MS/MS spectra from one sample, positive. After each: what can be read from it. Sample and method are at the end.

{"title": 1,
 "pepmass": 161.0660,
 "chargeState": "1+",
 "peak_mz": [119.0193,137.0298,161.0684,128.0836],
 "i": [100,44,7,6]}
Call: Likely magnesium adduct ion: MgC5H13O4+. A better scan would help confirm this. Eluted at 2.9 min.

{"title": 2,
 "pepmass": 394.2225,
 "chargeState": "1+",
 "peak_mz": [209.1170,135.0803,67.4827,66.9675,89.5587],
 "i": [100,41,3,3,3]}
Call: [M+NH4]+ of C21H28O6, probably Bisphenol A bis(2,3-dihydroxypropyl) ether, CC(C)(c1ccc(OCC(O)CO)cc1)c1ccc(OCC(O)CO)cc1. Eluted at 3.2 min.
Structure candidates for C21H28O6 [M+NH4]+, most likely first: Bisphenol A bis(2,3-dihydroxypropyl) ether, CC(C)(c1ccc(OCC(O)CO)cc1)c1ccc(OCC(O)CO)cc1 (81%) | other (19%)
Annotated peaks: 135.0803 = C9H11O+ | 209.1170 = C12H17O3+ (piece *C(C)(C)c1ccc(OCC(O)CO)cc1)

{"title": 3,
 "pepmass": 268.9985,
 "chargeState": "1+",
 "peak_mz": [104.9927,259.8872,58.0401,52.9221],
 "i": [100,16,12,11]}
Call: Likely salt cluster ion: C6H9O6Na4+. A better scan would help confirm this. The spectrum may be mixed. Eluted at 3.0 min.

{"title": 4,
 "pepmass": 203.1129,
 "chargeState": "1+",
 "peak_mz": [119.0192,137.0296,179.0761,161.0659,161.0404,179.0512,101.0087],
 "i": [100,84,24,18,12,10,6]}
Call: Likely magnesium adduct ion: MgC8H19O4+. Eluted at 3.1 min.

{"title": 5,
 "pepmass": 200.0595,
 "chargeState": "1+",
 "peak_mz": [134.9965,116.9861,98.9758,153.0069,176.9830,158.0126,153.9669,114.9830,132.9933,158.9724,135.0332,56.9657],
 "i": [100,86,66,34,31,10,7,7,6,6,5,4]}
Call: Likely calcium adduct ion: CaC8H13N2Na+. Eluted at 3.1 min.

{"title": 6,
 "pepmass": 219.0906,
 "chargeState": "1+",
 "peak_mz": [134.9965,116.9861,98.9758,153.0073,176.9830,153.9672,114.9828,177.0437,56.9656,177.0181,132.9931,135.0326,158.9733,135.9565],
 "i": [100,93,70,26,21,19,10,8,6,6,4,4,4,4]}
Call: Likely calcium adduct ion: CaC8H19O4+. Eluted at 3.1 min.

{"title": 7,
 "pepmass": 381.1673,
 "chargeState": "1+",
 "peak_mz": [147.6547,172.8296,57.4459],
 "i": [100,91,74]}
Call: The ion is C21H26NaO5+. Another ion of the same compound would help confirm this. Much of the strong signal is not assigned to this ion. Eluted at 3.1 min.

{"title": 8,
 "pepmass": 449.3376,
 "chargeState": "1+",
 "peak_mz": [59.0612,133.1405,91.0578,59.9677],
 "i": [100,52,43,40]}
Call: Ion formula probably C26H45N2O4+. A better scan would help confirm this. Much of the strong signal is not assigned to this ion. Eluted at 3.2 min.

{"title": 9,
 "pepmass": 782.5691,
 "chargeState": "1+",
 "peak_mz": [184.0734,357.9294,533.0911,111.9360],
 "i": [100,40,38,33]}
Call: C44H81NO8P+; most likely C44H80NO8P as [M+H]+. No structure assigned. Much of the strong signal is not assigned to this ion. Eluted at 3.0 min.

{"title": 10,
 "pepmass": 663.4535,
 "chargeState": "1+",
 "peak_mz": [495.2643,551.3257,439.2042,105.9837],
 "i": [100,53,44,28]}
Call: [M+H]+ of C42H63O4P, probably Tris(2,4-di-tert-butylphenyl)phosphate, CC(C)(C)c1ccc(OP(=O)(Oc2ccc(C(C)(C)C)cc2C(C)(C)C)Oc2ccc(C(C)(C)C)cc2C(C)(C)C)c(C(C)(C)C)c1. Eluted at 2.9 min.
Structure candidates for C42H63O4P [M+H]+, most likely first: Tris(2,4-di-tert-butylphenyl)phosphate, CC(C)(C)c1ccc(OP(=O)(Oc2ccc(C(C)(C)C)cc2C(C)(C)C)Oc2ccc(C(C)(C)C)cc2C(C)(C)C)c(C(C)(C)C)c1 (81%) | other (19%)
Annotated peaks: 439.2042 = C26H32O4P+ | 495.2643 = C30H40O4P+ (loss of C12H24)

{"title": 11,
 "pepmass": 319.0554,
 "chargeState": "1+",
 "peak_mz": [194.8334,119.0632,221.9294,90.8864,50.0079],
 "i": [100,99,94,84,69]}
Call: Reads as inorganic or metal-containing ion. Eluted at 3.0 min.

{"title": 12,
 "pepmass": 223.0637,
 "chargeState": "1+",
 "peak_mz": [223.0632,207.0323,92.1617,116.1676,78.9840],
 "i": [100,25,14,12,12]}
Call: Ion formula probably C9H19S3+. A better scan would help confirm this. Eluted at 3.1 min.

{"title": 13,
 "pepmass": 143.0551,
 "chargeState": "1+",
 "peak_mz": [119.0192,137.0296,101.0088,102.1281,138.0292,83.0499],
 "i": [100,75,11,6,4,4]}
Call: Likely magnesium adduct ion: MgC5H11O3+. Eluted at 3.1 min.

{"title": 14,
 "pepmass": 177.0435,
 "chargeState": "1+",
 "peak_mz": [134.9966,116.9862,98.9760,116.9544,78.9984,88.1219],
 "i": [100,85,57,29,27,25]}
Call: Likely calcium adduct ion: CaC5H13O4+. Eluted at 2.9 min.

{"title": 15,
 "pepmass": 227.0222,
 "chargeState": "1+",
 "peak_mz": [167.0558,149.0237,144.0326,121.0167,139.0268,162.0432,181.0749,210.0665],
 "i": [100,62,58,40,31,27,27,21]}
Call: Reads as siloxane background ion. The spectrum may be mixed. Eluted at 3.0 min.

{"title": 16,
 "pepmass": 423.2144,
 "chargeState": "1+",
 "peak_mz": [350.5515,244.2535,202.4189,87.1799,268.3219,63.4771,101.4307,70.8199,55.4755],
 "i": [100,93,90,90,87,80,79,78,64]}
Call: Ion formula probably C24H32NaO5+. Another ion of the same compound would help confirm this. Much of the strong signal is not assigned to this ion. Eluted at 3.1 min.

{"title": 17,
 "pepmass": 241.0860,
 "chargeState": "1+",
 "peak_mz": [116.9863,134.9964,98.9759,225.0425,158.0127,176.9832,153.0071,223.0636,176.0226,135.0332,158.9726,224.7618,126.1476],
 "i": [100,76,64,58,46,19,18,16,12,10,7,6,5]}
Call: Likely calcium adduct ion: CaC9H17N2O3+. The spectrum may be mixed. Eluted at 3.0 min.

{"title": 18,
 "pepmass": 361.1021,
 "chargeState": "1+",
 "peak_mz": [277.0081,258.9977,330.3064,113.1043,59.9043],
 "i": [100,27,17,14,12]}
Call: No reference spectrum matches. Ranked ion formulas (unconfirmed): C17H17N2O7+ (58% of fragment height). Eluted at 3.0 min.

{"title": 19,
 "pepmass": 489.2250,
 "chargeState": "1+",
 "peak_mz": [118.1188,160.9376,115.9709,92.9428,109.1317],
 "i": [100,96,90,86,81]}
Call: The ion is C28H34NaO6+. Another ion of the same compound would help confirm this. Much of the strong signal is not assigned to this ion. Eluted at 3.1 min.

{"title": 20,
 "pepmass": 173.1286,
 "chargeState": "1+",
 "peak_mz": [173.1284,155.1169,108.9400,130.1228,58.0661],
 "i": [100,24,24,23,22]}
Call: Ion formula probably C8H17N2O2+. Eluted at 2.9 min.

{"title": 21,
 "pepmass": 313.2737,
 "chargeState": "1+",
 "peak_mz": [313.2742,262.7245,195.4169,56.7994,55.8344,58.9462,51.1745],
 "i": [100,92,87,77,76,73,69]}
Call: Ion formula probably C19H37O3+. A better scan would help confirm this. Much of the strong signal is not assigned to this ion. Eluted at 3.0 min.

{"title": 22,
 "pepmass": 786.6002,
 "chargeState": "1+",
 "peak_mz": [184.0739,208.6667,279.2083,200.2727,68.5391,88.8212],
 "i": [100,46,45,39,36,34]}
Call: The ion is C44H85NO8P+. A better scan would help confirm this. Much of the strong signal is not assigned to this ion. Eluted at 3.1 min.

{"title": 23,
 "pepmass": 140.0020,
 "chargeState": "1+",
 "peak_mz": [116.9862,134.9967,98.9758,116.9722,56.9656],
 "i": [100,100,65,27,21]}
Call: Reads as inorganic or metal-containing ion. Eluted at 3.2 min.

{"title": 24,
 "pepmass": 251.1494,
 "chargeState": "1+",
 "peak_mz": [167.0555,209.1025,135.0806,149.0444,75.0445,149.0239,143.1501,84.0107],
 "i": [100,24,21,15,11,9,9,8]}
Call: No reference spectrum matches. No formula scored well. The spectrum may be mixed. Eluted at 3.0 min.

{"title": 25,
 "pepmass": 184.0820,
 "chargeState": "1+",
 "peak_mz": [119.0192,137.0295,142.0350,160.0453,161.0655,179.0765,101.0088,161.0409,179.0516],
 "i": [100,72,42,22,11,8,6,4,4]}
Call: Likely magnesium adduct ion: MgC7H14NO3+. Eluted at 3.1 min.

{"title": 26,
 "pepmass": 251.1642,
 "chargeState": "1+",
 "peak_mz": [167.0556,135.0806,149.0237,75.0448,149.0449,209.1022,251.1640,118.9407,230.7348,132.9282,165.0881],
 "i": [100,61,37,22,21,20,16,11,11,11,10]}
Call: Ion formula probably C15H23O3+. May be an in-source fragment. Much of the strong signal is not assigned to this ion. The spectrum may be mixed. Eluted at 3.2 min.

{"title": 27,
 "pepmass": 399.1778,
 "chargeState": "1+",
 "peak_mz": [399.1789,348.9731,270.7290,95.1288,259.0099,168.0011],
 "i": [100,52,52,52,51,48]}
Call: The ion is C21H28NaO6+. Another ion of the same compound would help confirm this. Much of the strong signal is not assigned to this ion. Eluted at 3.0 min.

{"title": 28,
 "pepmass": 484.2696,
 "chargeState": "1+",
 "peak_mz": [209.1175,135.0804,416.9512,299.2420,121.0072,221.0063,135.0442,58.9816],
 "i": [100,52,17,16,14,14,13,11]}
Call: Ion formula probably C28H38NO6+. Another ion of the same compound would help confirm this. Eluted at 3.0 min.
Annotated peaks: 135.0442 = C8H7O2+ | 135.0804 = C9H11O+ | 209.1175 = C12H17O3+

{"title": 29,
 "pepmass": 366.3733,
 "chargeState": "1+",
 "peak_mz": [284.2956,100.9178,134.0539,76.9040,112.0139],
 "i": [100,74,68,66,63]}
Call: Ion formula probably C24H48NO+. Much of the strong signal is not assigned to this ion. Eluted at 2.9 min.

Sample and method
Species: Homo sapiens
Acquired on: Thermo Scientific Q Exactive Orbitrap
Sample metadata: time: run-in start (before transplantation); material: cerebrospinal fluid; treatment: intracerebroventricular transplantation of allogeneic neural stem cells; method: lipidomics positive mode; clinical group: secondary progressive multiple sclerosis; time group: START
Data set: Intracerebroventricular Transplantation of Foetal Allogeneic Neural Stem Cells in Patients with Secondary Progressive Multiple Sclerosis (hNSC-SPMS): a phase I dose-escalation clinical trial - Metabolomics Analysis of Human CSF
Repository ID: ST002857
